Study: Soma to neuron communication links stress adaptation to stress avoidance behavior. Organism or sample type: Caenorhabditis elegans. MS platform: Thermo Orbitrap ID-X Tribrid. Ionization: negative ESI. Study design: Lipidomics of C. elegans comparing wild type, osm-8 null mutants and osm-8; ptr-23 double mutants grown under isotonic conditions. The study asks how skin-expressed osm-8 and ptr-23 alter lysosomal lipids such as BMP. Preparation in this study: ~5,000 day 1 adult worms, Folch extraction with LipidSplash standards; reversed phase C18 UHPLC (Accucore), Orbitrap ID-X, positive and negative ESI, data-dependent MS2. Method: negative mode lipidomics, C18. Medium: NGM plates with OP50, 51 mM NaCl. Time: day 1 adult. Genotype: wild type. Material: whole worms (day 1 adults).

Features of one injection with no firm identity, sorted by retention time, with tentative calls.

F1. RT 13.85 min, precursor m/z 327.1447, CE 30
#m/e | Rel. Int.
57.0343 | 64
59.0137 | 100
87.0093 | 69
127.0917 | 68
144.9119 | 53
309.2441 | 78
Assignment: Tentative composition C16H23O7-. Confidence 0.54. The spectrum may be mixed.
Assigned peaks: 57.0343 = C3H5O-; 59.0137 = C2H3O2-; 87.0093 = C3H3O3-

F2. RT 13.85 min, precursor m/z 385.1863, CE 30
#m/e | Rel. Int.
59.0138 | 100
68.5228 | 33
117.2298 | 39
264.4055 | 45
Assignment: Tentative composition C19H29O8-. A better scan would help confirm this. The spectrum may be mixed.

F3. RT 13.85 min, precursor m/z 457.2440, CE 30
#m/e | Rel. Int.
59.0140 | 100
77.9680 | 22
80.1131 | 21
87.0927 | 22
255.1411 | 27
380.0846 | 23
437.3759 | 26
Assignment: Tentative composition C23H37O9-. A better scan would help confirm this. Some main peaks are unassigned, so the spectrum may be mixed. The spectrum may be mixed.
